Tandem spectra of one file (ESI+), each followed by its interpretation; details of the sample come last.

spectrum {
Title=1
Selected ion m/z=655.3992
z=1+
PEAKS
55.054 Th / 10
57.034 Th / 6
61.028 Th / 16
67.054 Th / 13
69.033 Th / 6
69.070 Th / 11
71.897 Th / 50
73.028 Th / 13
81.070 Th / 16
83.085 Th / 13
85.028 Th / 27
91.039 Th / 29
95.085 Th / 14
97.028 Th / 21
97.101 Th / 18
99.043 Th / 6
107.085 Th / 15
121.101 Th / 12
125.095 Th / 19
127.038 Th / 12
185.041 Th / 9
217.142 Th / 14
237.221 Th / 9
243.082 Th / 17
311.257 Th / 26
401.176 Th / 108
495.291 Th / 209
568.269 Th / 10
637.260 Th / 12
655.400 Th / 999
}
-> By mass alone: 127.038 C6H7O3+, 125.095 C8H13O+, 121.101 C9H13+, 107.085 C8H11+, 97.101 C7H13+, 97.028 C5H5O2+, 95.085 C7H11+, 91.039 C3H7O3+, 85.028 C4H5O2+, 83.085 C6H11+, 81.070 C6H9+, 73.028 C3H5O2+, 69.070 C5H9+, 67.054 C5H7+, 61.028 C2H5O2+. Formula candidates: C33H60NaO11+ (score 0.30, explains 93%). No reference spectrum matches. Elutes at 10.4 min.

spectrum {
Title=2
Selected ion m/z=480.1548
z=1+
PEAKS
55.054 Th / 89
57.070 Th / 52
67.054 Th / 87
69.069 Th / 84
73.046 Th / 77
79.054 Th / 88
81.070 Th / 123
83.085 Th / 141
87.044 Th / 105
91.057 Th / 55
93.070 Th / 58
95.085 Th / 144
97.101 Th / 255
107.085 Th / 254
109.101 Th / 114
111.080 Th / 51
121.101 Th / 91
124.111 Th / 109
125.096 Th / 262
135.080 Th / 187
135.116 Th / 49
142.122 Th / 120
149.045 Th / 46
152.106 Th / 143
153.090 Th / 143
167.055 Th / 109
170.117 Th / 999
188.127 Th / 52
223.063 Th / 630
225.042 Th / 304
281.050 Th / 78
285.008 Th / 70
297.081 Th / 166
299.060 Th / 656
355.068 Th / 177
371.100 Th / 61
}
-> By mass alone: 170.117 C9H16NO2+, 153.090 C9H13O2+, 152.106 C9H14NO+, 142.122 C8H16NO+, 135.080 C9H11O+, 125.096 C8H13O+, 124.111 C8H14N+, 121.101 C9H13+, 111.080 C7H11O+, 109.101 C8H13+, 107.085 C8H11+, 97.101 C7H13+, 95.085 C7H11+, 93.070 C7H9+, 87.044 C4H7O2+, 83.085 C6H11+, 81.070 C6H9+, 79.054 C6H7+, 69.069 C5H9+, 67.054 C5H7+, 57.070 C4H9+, 55.054 C4H7+. Formula: undetermined. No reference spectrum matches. Elutes at 10.8 min.

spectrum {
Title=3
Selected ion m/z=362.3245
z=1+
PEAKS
55.054 Th / 125 <C4H7+>
57.070 Th / 224 <C4H9+>
67.054 Th / 156 <C5H7+>
69.070 Th / 447 <C5H9+>
71.085 Th / 118 <C5H11+>
81.070 Th / 320 <C6H9+>
83.085 Th / 455 <C6H11+>
93.069 Th / 102 <C7H9+>
95.085 Th / 441 <C7H11+>
97.101 Th / 431 <C7H13+>
105.069 Th / 120 <C8H9+>
107.085 Th / 172 <C8H11+>
109.101 Th / 355 <C8H13+>
111.116 Th / 224 <C8H15+>
119.085 Th / 194 <C9H11+>
121.101 Th / 187 <C9H13+>
123.116 Th / 172 <C9H15+>
133.101 Th / 200 <C10H13+>
135.116 Th / 185 <C10H15+>
137.095 Th / 177 <C9H13O+>
147.116 Th / 215 <C11H15+>
149.131 Th / 152 <C11H17+>
161.131 Th / 165 <C12H17+>
163.147 Th / 103 <C12H19+>
165.126 Th / 118 <C11H17O+>
171.137 Th / 107 <C10H19O2+>
175.147 Th / 147 <C13H19+>
201.147 Th / 127
245.225 Th / 611 <C18H29+>
263.236 Th / 553 <C18H31O+ loss of C2H13NO3>
295.261 Th / 222 <C19H35O2+ loss of CH9NO2>
299.256 Th / 114 <C18H35O3+ loss of C2H9NO>
316.262 Th / 136
327.287 Th / 447 <C20H39O3+ loss of H2O + NH3>
344.257 Th / 999
344.329 Th / 121
}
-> C20H44NO4+; most likely C20H40O4 as [M+NH4]+. No structure assigned. Likely class: Fatty Acyls. Confidence 0.98. Elutes at 10.9 min.

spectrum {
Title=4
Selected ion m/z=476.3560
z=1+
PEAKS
55.054 Th / 34
57.034 Th / 45 <C3H5O+>
57.070 Th / 48 <C4H9+>
67.054 Th / 36
69.070 Th / 60 <C5H9+>
71.085 Th / 31
81.070 Th / 80 <C6H9+>
83.085 Th / 71 <C6H11+>
89.059 Th / 30
93.069 Th / 32
95.085 Th / 127 <C7H11+>
97.101 Th / 59 <C7H13+>
99.044 Th / 28
107.085 Th / 44 <C8H11+>
109.101 Th / 93 <C8H13+>
111.080 Th / 28
117.054 Th / 65 <C5H9O3+>
119.085 Th / 27
121.101 Th / 54 <C9H13+>
123.116 Th / 51 <C9H15+>
133.101 Th / 27
135.116 Th / 52 <C10H15+>
147.116 Th / 31
149.132 Th / 32
159.064 Th / 999 <C7H11O4+>
224.127 Th / 42 <C12H18NO3+>
265.251 Th / 34
381.298 Th / 492 <C23H41O4+ loss of C2H9NO3>
476.356 Th / 100 <C25H50NO7+ precursor>
}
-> Tentative composition C25H50NO7+. Elutes at 10.9 min.

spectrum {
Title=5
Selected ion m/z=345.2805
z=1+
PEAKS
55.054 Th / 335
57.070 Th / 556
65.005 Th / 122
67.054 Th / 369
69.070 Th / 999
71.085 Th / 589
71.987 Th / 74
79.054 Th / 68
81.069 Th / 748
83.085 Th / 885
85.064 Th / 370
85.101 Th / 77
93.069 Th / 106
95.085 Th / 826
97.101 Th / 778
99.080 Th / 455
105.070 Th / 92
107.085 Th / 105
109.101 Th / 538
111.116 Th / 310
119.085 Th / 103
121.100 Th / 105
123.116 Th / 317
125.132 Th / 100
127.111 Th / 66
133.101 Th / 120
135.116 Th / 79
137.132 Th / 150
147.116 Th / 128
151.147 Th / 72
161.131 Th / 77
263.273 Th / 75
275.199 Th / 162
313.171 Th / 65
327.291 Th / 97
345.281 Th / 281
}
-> Formula candidates: C20H41O2S+ (score 0.90, explains 97%). The first would be C20H40O2S as [M+H]+. If C20H41O2S+: peaks explained: 161.131 C12H17+, 151.147 C11H19+, 147.116 C11H15+, 137.132 C10H17+, 135.116 C10H15+, 133.101 C10H13+, 127.111 C8H15O+, 125.132 C9H17+, 123.116 C9H15+, 121.100 C9H13+, 119.085 C9H11+, 111.116 C8H15+, 109.101 C8H13+, 107.085 C8H11+, 105.070 C8H9+, 99.080 C6H11O+, 97.101 C7H13+, 95.085 C7H11+, 93.069 C7H9+, 85.101 C6H13+, 85.064 C5H9O+, 83.085 C6H11+, 81.069 C6H9+, 79.054 C6H7+, 71.085 C5H11+, 69.070 C5H9+, 67.054 C5H7+, 65.005 CH5OS+, 57.070 C4H9+, 55.054 C4H7+. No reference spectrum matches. Elutes at 11.0 min.

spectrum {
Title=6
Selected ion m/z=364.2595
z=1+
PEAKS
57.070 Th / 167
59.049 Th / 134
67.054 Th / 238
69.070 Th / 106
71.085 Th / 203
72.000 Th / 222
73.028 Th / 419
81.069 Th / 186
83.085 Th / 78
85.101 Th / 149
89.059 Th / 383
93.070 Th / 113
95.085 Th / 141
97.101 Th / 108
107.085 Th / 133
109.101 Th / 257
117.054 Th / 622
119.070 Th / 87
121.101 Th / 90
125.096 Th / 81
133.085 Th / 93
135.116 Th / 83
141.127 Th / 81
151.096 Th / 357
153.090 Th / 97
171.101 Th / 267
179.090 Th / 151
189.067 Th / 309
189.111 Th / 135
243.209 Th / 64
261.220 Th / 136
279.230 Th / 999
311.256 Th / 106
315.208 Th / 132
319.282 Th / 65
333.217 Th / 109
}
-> Mass differences fit CH5N to 333.217. By mass alone: 171.101 C9H15O3+, 153.090 C9H13O2+, 151.096 C6H15O4+, 141.127 C9H17O+, 135.116 C10H15+, 133.085 C6H13O3+, 125.096 C8H13O+, 121.101 C9H13+, 119.070 C5H11O3+, 117.054 C5H9O3+, 109.101 C8H13+, 107.085 C8H11+, 97.101 C7H13+, 95.085 C7H11+, 93.070 C7H9+, 89.059 C4H9O2+, 85.101 C6H13+, 83.085 C6H11+, 81.069 C6H9+, 73.028 C3H5O2+, 71.085 C5H11+, 69.070 C5H9+, 67.054 C5H7+, 59.049 C3H7O+, 57.070 C4H9+. Possible markers: 89.059 (polyethylene glycol unit). Formula candidates: C18H39NO4P+ (score 0.11, explains 91%). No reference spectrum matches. Elutes at 11.1 min.

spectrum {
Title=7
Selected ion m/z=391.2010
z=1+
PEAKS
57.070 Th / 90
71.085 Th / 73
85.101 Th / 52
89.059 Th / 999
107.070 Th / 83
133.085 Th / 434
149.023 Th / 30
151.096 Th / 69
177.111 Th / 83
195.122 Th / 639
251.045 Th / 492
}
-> Tentative composition C22H32O4P+. Another ion of the same compound would help confirm this. Elutes at 11.1 min.

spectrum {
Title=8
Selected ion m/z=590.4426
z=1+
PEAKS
55.054 Th / 34
57.070 Th / 52 <C4H9+>
67.054 Th / 51 <C5H7+>
69.033 Th / 35
69.070 Th / 51 <C5H9+>
71.085 Th / 56 <C5H11+>
79.054 Th / 28
81.069 Th / 86 <C6H9+>
82.065 Th / 44 <C5H8N+>
83.085 Th / 80 <C6H11+>
85.101 Th / 33
93.069 Th / 54 <C7H9+>
95.085 Th / 92 <C7H11+>
97.101 Th / 46 <C7H13+>
107.085 Th / 46 <C8H11+>
109.101 Th / 68 <C8H13+>
121.101 Th / 67 <C9H13+>
123.116 Th / 47 <C9H15+>
124.005 Th / 56 <C2H6NO3S+>
129.054 Th / 36
133.100 Th / 41 <C10H13+>
135.116 Th / 61 <C10H15+>
149.132 Th / 29
150.021 Th / 140 <C4H8NO3S+>
151.111 Th / 36
219.210 Th / 32
237.220 Th / 43 <C16H29O+>
245.136 Th / 29
250.252 Th / 999 <C17H32N+>
258.241 Th / 46 <C15H32NO2+>
311.256 Th / 83 <C19H35O3+>
313.272 Th / 74 <C19H37O3+>
332.224 Th / 936 <C17H34NO3S+>
490.459 Th / 85 <C32H60NO2+ loss of H4O4S>
555.388 Th / 40
572.434 Th / 71
}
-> Tentatively CC(C)CCCCCCCCCC=CC(O)C(CS(=O)(=O)O)NC(=O)C(O)CCCCCCCCCCC(C)C or a related isomer (C32H63NO6S, [M+H]+). Likely class: Fatty Acyls. Confidence 0.52. Elutes at 11.2 min.
Ranked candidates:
- 0.44 CC(C)CCCCCCCCCC=CC(O)C(CS(=O)(=O)O)NC(=O)C(O)CCCCCCCCCCC(C)C as [M+H]+
- 0.10 CCCCCCCCCCCCC=CC(O)C(CS(=O)(=O)O)NC(=O)C(O)CCCCCCCCCCCCC as [M+H]+
- 0.03 RIF-1, CC(C)CCCCCCCCCCC(O)C(=O)NC(CS(=O)(=O)O)C(O)CC(O)CCCCCCCCCC(C)C as [M+H-H2O]+
- 0.43 none of these

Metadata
Source given for the study: environmental samples
Preparation in this study: PPL solid-phase extraction of DOM; reversed-phase LC-MS/MS, mostly positive mode, on Orbitrap instruments (Q Exactive, Q Exactive HF, LTQ Orbitrap Elite, ID-X).
Extract: PPL solid-phase extraction
Material: algae extract 45% in marine DOM
Method: laboratory 30
Dataset: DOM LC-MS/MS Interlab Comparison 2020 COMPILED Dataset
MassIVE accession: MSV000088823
